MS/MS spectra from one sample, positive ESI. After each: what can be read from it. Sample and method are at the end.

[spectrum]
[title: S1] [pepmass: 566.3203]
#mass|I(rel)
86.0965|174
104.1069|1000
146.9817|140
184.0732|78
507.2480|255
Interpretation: Ion C28H50NNaO7P+, likely [M+Na]+ of C28H50NO7P; structure open. (p = 0.96). Retention 6.1 min.
Assigned peaks: m/z 86.0965 C5H12N+ | m/z 104.1069 C5H14NO+ | m/z 146.9817 C2H5NaO4P+ | m/z 507.2480 C25H41NaO7P+ (loss of C3H9N)

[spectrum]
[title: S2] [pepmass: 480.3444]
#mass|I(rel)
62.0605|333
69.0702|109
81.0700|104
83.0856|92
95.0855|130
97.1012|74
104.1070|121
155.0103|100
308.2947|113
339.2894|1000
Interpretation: Likely the lipid LPC O-16:1 (C24H50NO6P, [M+H]+). (p = 0.79). Retention 6.3 min.
Assigned peaks: m/z 62.0605 C2H8NO+ | m/z 69.0702 C5H9+ | m/z 81.0700 C6H9+ | m/z 83.0856 C6H11+ | m/z 95.0855 C7H11+ | m/z 97.1012 C7H13+ | m/z 104.1070 C5H14NO+ | m/z 155.0103 C3H8O5P+ | m/z 308.2947 C20H38NO+ | m/z 339.2894 C21H39O3+

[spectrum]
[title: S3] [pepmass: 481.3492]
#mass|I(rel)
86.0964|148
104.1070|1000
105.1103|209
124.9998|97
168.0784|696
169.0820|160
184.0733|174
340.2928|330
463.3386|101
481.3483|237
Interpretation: Likely the lipid LPC O-16:1 (C24H50NO6P, [M+H]+). The selected precursor is its M+1 isotope peak. (p = 0.81). Retention 6.3 min.

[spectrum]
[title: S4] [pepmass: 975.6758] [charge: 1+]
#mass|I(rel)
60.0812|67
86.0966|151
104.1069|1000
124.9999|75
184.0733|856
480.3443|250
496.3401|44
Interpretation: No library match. No formula scored well. Low-mass fragments fit 104.1069 C5H14NO+, 86.0966 C5H12N+, 60.0812 C3H10N+. Often a marker: 104.1069 (choline); isomers are possible. Retention 6.2 min.

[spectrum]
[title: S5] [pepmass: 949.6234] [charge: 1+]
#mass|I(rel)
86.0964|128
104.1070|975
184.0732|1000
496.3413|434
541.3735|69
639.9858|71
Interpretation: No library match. No formula scored well. Low-mass fragments fit 104.1070 C5H14NO+, 86.0964 C5H12N+. Often a marker: 104.1070 (choline); isomers are possible. Retention 6.3 min.

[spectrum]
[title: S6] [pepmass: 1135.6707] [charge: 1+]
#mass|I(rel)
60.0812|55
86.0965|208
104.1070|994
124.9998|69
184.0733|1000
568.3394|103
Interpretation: Tentative composition C60H101N2O14P2+. This scan alone may not settle the call. (p = 0.80). Retention 6.1 min.
Assigned peaks: m/z 60.0812 C3H10N+ | m/z 86.0965 C5H12N+ | m/z 104.1070 C5H14NO+ | m/z 124.9998 C2H6O4P+ | m/z 184.0733 C5H15NO4P+

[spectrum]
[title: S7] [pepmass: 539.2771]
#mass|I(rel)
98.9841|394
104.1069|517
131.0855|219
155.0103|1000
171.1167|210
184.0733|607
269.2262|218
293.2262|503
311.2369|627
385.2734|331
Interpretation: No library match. No formula scored well. Low-mass fragments fit 171.1167 C13H15+, 131.0855 C10H11+, 104.1069 C5H14NO+. Often a marker: 104.1069 (choline); isomers are possible. Retention 6.1 min.

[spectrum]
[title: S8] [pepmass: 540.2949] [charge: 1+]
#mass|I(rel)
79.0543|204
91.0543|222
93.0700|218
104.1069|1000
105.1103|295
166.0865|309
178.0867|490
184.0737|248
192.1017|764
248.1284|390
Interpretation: Tentative composition C31H42NO7+. This ion alone may not settle the call. (p = 0.70). Retention 6.4 min.
Assigned peaks: m/z 79.0543 C6H7+ | m/z 91.0543 C7H7+ | m/z 93.0700 C7H9+ | m/z 166.0865 C9H12NO2+ | m/z 178.0867 C10H12NO2+ | m/z 184.0737 C9H12O4+• | m/z 192.1017 C11H14NO2+ | m/z 248.1284 C14H18NO3+

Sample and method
Source given for the study: environmental samples
Acquired on: Q Exactive
Preparation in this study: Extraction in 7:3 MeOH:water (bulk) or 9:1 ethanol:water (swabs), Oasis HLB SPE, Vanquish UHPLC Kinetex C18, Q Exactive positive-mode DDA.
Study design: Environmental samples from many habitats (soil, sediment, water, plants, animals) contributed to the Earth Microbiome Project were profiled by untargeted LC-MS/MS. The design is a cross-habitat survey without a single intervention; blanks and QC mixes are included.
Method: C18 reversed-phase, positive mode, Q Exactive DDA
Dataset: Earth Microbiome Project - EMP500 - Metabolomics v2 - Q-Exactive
